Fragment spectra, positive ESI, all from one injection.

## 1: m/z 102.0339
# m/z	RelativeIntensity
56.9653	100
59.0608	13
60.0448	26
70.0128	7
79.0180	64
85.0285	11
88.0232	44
Unassigned. Eluted at 150 s.

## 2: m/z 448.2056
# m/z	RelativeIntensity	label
70.0654	57	C4H8N+
72.0810	33	C4H10N+
84.0444	24	C4H6NO+
86.0964	78	C5H12N+
109.1012	44	C8H13+
120.0808	40	C8H10N+
126.0221	24
136.0759	58	C8H10NO+
166.0885	36
178.1225	35	C11H16NO+
180.1019	100	C10H14NO2+
193.0976	36
254.0478	26
279.1339	25
303.1691	63
307.1279	66
324.1301	52
448.2042	73	C20H31N3NaO7+ precursor
Ion formula probably C20H31N3NaO7+. This ion alone may not settle the call. (p = 0.61). Eluted at 154 s.

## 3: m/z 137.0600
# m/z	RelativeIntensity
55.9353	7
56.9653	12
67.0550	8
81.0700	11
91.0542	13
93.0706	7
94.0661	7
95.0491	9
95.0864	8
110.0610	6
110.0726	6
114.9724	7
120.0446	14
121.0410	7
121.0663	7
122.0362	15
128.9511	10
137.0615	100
Precursor loses C2H2O to 95.0491, CO2 to 93.0706, CH2O2 to 91.0542. Small ions: 93.0706 C7H9+, 91.0542 C7H7+, 81.0700 C6H9+, 67.0550 C5H7+. Often a marker: 91.0542 (benzyl or tropylium); isomers are possible. Eluted at 151 s.

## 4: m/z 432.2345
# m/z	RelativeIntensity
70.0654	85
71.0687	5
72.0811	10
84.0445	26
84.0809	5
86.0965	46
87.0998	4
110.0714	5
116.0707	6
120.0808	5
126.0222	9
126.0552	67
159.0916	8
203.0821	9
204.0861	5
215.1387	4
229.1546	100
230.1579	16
Precursor loses C8H13NO5 to 229.1546. Small ions: 159.0916 C10H11N2+, 120.0808 C8H10N+, 116.0707 C5H10NO2+, 86.0965 C5H12N+, 84.0445 C4H6NO+, 72.0811 C4H10N+, 70.0654 C4H8N+. Often a marker: 86.0965 (leucine or isoleucine immonium), 84.0445 (glutamate or glutamine fragment), 70.0654 (proline immonium); isomers are possible. Ranked ion formulas (unconfirmed): C19H34N3O8+ 0.19. Eluted at 149 s.

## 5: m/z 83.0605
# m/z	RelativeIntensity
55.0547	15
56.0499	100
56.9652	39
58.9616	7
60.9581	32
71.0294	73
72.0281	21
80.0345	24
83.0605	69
Composition C4H7N2+; not identified further. A better scan would help confirm this. Eluted at 157 s.

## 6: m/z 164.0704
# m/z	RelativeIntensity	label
91.0541	5	C7H7+ (C2H3NO2 lost)
120.0809	20	C8H10N+ (CO2 lost)
123.0806	9
131.0493	4
136.0760	100	C8H10NO+ (CO lost)
137.0796	11
139.9823	4
142.9672	5
164.0704	26	C9H10NO2+ precursor
[M+H-H2O]+ of C9H11NO3; a weak lead is Tyrosine, NC(Cc1ccc(O)cc1)C(=O)O or something close to it. (p = 0.57). Eluted at 159 s.
Ranked candidates for C9H11NO3 [M+H-H2O]+: Tyrosine, NC(Cc1ccc(O)cc1)C(=O)O (7%); 3-Hydroxyphenylalanine, NC(Cc1cccc(O)c1)C(=O)O (3%); none of these (90%)

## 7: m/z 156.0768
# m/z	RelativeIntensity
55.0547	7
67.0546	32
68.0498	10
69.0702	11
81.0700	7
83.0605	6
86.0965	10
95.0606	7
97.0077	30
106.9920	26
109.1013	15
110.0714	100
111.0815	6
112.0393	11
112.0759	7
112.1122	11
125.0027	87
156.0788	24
Likely histidine, NC(Cc1c[nH]cn1)C(=O)O (C6H9N3O2, [M+H]+). Some main peaks are unassigned, so the spectrum may be mixed. Eluted at 154 s.

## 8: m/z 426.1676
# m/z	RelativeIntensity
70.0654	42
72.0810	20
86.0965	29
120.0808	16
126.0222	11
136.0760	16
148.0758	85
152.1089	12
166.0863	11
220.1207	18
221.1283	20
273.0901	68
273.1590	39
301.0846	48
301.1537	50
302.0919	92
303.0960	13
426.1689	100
Small ions: 120.0808 C8H10N+, 86.0965 C5H12N+, 72.0810 C4H10N+, 70.0654 C4H8N+. Often a marker: 120.0808 (phenylalanine immonium), 86.0965 (leucine or isoleucine immonium), 70.0654 (proline immonium); isomers are possible. Ranked ion formulas (unconfirmed): C22H24N3O6+ 0.14. Eluted at 150 s.

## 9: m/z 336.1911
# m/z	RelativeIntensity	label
70.0654	12	C4H8N+
72.0811	6	C4H10N+
75.0555	7	C2H7N2O+
84.0809	6	C5H10N+
86.0965	50	C5H12N+
120.0809	100	C8H10N+
121.0844	10
124.0773	7
126.0221	20
132.1022	10	C6H14NO2+
143.1181	61	C7H15N2O+ (C10H11NO3 lost)
144.1219	6
166.0862	18	C9H12NO2+ (C8H14N2O2 lost)
171.1160	11	C13H15+ (C4H11N3O4 lost)
177.1024	22	C10H13N2O+ (C7H13NO3 lost)
189.1238	8	C8H17N2O3+ (C9H9NO lost)
205.0976	12	C11H13N2O2+ (C6H13NO2 lost)
214.1080	6	C10H16NO4+ (C7H10N2 lost)
[M+H]+ of C17H25N3O4; a weak lead is Gly-Leu-Phe, CC(C)CC(NC(=O)CN)C(=O)NC(Cc1ccccc1)C(=O)O or something close to it. (p = 0.51). Eluted at 155 s.
Ranked candidates for C17H25N3O4 [M+H]+: Gly-Leu-Phe, CC(C)CC(NC(=O)CN)C(=O)NC(Cc1ccccc1)C(=O)O (29%); Gly-Phe-Leu, CC(C)CC(NC(=O)C(Cc1ccccc1)NC(=O)CN)C(=O)O (5%); Gly-Phe-Ile, CCC(C)C(NC(=O)C(Cc1ccccc1)NC(=O)CN)C(=O)O (5%); Gly-Ile-Phe, CCC(C)C(NC(=O)CN)C(=O)NC(Cc1ccccc1)C(=O)O (5%); none of these (56%)

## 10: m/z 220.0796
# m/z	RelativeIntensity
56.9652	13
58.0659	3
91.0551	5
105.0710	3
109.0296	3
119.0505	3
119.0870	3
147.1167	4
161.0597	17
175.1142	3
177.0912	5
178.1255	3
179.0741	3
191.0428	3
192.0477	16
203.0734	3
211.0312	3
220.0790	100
Precursor loses C2H4 to 192.0477. Small ions: 105.0710 C8H9+, 91.0551 C7H7+, 58.0659 C3H8N+. Often a marker: 91.0551 (benzyl or tropylium); isomers are possible. Eluted at 157 s.

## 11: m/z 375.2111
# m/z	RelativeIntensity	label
70.0654	15	C4H8N+
72.0810	6	C4H10N+
86.0965	100	C5H12N+
87.0998	6
112.0757	12	C6H10NO+
116.0707	8	C5H10NO2+
120.0809	11	C8H10N+
133.0320	6
137.0601	7	C8H9O2+
150.0604	6
199.1808	28	C11H23N2O+ (C6H8O6 lost)
215.1393	10	C10H19N2O3+ (C7H12O4 lost)
227.1754	10	C12H23N2O2+ (C5H8O5 lost)
229.1545	7	C11H21N2O3+ (C6H10O4 lost)
243.1335	8	C11H19N2O4+ (C6H12O3 lost)
252.1099	10
263.1421	5
271.1646	7	C13H23N2O4+ (C4H8O3 lost)
Ion formula probably C17H31N2O7+. (p = 0.53). Eluted at 150 s.

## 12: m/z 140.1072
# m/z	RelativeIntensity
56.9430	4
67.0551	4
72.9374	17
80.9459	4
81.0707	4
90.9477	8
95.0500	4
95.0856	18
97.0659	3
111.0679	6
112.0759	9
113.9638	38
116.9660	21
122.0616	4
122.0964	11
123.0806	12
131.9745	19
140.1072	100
Ion formula probably C8H14NO+. Eluted at 152 s.

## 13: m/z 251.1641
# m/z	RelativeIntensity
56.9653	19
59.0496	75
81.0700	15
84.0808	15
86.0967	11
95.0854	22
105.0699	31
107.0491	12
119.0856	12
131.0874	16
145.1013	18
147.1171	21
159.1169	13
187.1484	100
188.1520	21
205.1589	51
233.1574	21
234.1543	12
Precursor loses CH2O2 to 205.1589, CH2O2 + H2O to 187.1484. Small ions: 159.1169 C12H15+, 147.1171 C11H15+, 145.1013 C11H13+, 119.0856 C9H11+, 105.0699 C8H9+, 95.0854 C7H11+, 86.0967 C5H12N+, 84.0808 C5H10N+, 81.0700 C6H9+, 59.0496 C3H7O+. Often a marker: 84.0808 (lysine or pipecolate immonium); isomers are possible. Eluted at 149 s.

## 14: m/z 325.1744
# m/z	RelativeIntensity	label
126.0916	5	C7H12NO+ (C9H13NO4 lost)
136.0760	11	C8H10NO+ (C8H15NO4 lost)
164.0706	100	C9H10NO2+ (C7H15NO3 lost)
165.0741	12
182.0815	62	C9H12NO3+ (C7H13NO2 lost)
183.0849	8
Ion formula probably C16H25N2O5+. This spectrum alone may not be enough to confirm it. (p = 0.57). Eluted at 159 s.

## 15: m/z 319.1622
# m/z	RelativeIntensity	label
70.0654	14	C4H8N+
72.0810	14	C4H10N+
86.0964	20	C5H12N+
124.0759	44	C7H10NO+ (C8H14NNaO3 lost)
126.0220	17
150.0914	35	C9H12NO+ (C6H12NNaO3 lost)
159.0916	21	C10H11N2+ (C5H13NaO4 lost)
178.0862	24	C10H12NO2+ (C5H12NNaO2 lost)
194.0813	9	C10H12NO3+ (C5H12NNaO lost)
195.0920	35	C13H11N2+ (C2H13NaO4 lost)
196.0970	23	C10H14NO3+ (C5H10NNaO lost)
216.1383	8	C14H18NO+ (CH6NNaO3 lost)
255.1743	7
257.1677	10
301.1531	51	C15H22N2NaO3+ (H2O lost)
302.1627	10
303.1940	11
319.1646	100	C15H24N2NaO4+ precursor
Ion formula probably C15H24N2NaO4+. This ion alone may not settle the call. (p = 0.80). Eluted at 158 s.

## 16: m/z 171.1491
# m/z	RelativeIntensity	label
55.0547	14	C4H7+ (C5H12N2O lost)
67.0545	27	C5H7+ (C4H12N2O lost)
69.0706	5	C5H9+ (C4H10N2O lost)
70.0655	14	C4H8N+ (C5H11NO lost)
72.0446	67	C3H6NO+ (C6H13N lost)
81.0707	7	C6H9+ (C3H10N2O lost)
83.0856	23	C6H11+ (C3H8N2O lost)
86.0964	9	C5H12N+ (C4H7NO lost)
89.0709	88	C3H9N2O+ (C6H10 lost)
95.0865	7	C7H11+ (C2H8N2O lost)
107.9515	5
109.1012	40	C8H13+ (CH6N2O lost)
122.0208	15
125.9624	5
130.9665	10
148.9771	22
150.0142	27
171.1492	100	C9H19N2O+ precursor
Tentatively 3-Cyclohexyl-1,1-dimethylurea, CN(C)C(=O)NC1CCCCC1 (C9H18N2O, [M+H]+). (p = 0.61). Eluted at 154 s.
Ranked candidates for C9H18N2O [M+H]+: 3-Cyclohexyl-1,1-dimethylurea, CN(C)C(=O)NC1CCCCC1 (61%); none of these (39%)

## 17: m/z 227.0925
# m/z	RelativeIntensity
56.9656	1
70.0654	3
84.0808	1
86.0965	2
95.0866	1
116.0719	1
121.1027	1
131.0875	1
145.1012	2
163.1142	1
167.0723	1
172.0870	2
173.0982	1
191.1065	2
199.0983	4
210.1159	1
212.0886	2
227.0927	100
Precursor loses CO to 199.0983, C2H4O2 to 167.0723. Small ions: 95.0866 C7H11+, 86.0965 C5H12N+, 84.0808 C5H10N+, 70.0654 C4H8N+. Often a marker: 86.0965 (leucine or isoleucine immonium), 84.0808 (lysine or pipecolate immonium), 70.0654 (proline immonium); isomers are possible. Eluted at 157 s.

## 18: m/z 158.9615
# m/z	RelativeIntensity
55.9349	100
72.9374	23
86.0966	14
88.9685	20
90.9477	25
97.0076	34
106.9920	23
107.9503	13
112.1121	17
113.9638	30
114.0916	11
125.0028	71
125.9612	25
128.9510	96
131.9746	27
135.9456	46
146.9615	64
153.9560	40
Likely inorganic or metal-containing ion. (p = 0.80). Eluted at 154 s.

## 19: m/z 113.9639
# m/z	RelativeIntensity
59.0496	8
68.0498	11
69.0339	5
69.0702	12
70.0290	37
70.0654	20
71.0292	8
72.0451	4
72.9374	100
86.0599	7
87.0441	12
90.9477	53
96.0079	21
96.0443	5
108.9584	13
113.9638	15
Probably not a sample metabolite as such: iron adduct ion, FeC2H4NO+. (p = 0.97). Eluted at 160 s.

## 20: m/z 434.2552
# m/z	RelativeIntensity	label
70.0654	15	C4H8N+
72.0810	48	C4H10N+
84.0445	42	C4H6NO+
84.0808	4	C5H10N+
86.0965	83	C5H12N+
87.0997	6
116.0707	12	C5H10NO2+
120.0809	15	C8H10N+
126.0222	10	C2H8NO3S+
126.0551	100	C6H8NO2+
127.0584	7
137.0600	9	C8H9O2+
185.1652	5
186.1240	16
204.0871	6	C8H14NO5+
214.1188	6
231.1702	71
232.1734	9
Ion formula probably C21H40NO6S+. This spectrum alone may not be enough to confirm it. (p = 0.54). Eluted at 152 s.

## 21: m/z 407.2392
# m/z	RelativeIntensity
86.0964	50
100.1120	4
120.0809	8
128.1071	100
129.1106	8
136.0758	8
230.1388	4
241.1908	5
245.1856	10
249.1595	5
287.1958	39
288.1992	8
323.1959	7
Small ions: 120.0809 C8H10N+, 86.0964 C5H12N+. Often a marker: 86.0964 (leucine or isoleucine immonium); isomers are possible. Ranked ion formulas (unconfirmed): C18H35N2O8+ 0.17. Eluted at 156 s.

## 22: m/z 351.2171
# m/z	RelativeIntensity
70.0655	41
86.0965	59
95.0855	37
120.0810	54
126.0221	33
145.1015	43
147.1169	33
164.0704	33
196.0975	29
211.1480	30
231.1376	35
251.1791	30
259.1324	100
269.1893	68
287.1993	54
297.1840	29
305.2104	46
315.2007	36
Precursor loses CH2O2 to 305.2104, 3 H2O to 297.1840. Small ions: 147.1169 C11H15+, 145.1015 C11H13+, 120.0810 C8H10N+, 95.0855 C7H11+, 86.0965 C5H12N+, 70.0655 C4H8N+. Often a marker: 120.0810 (phenylalanine immonium), 86.0965 (leucine or isoleucine immonium), 70.0655 (proline immonium); isomers are possible. Eluted at 156 s.

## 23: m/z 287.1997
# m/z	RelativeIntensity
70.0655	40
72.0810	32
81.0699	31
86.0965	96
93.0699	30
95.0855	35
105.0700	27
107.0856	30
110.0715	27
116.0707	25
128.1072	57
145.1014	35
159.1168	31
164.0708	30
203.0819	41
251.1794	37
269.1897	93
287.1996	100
Precursor loses H2O to 269.1897, 2 H2O to 251.1794. Small ions: 159.1168 C12H15+, 145.1014 C11H13+, 107.0856 C8H11+, 105.0700 C8H9+, 95.0855 C7H11+, 93.0699 C7H9+, 86.0965 C5H12N+, 81.0699 C6H9+, 72.0810 C4H10N+, 70.0655 C4H8N+. Often a marker: 86.0965 (leucine or isoleucine immonium), 70.0655 (proline immonium); isomers are possible. Eluted at 156 s.

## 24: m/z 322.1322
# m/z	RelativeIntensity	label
70.0654	27	C4H8N+
81.0700	9	C6H9+
86.0965	23	C5H12N+
91.0542	12	C7H7+
107.0855	20	C8H11+
110.0714	7
120.0809	8	C8H10N+
123.1169	11	C9H15+ (C4H9NO6S lost)
124.0759	8	C7H10NO+ (C6H14O5S lost)
126.0221	31	C2H8NO3S+ (C11H16O3 lost)
133.1013	20	C10H13+ (C3H11NO6S lost)
151.1118	94	C10H15O+ (C3H9NO5S lost)
152.1152	10
164.0706	11	C9H10NO2+ (C4H14O4S lost)
179.1067	100	C11H15O2+ (C2H9NO4S lost)
180.1107	12
182.0815	9	C9H12NO3+ (C4H12O3S lost)
304.1201	20	C13H22NO5S+ (H2O lost)
Ion formula probably C13H24NO6S+. (p = 0.73). Eluted at 151 s.

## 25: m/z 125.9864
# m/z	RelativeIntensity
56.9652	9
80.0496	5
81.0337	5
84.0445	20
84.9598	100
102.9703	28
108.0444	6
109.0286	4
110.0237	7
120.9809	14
Probably not a sample metabolite as such: calcium adduct ion, CaC3H4NO2+. (p = 0.65). Eluted at 153 s.

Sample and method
Organism or sample type: Mus musculus
Mass spectrometer: Q-Exactive
Preparation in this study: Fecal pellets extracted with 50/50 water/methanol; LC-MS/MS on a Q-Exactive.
Cage: 4
Setting: On counter
Treatment: room air control
Extract: 50/50 water/methanol
Dose: 8 weeks
Material: feces
Time: collection 10
Latitude and longitude as deposited: 32.84 N, 117.26 W
Medium: high-fat diet
Genotype: LDLR knockout
Title: Mouse Fecal Metabolites
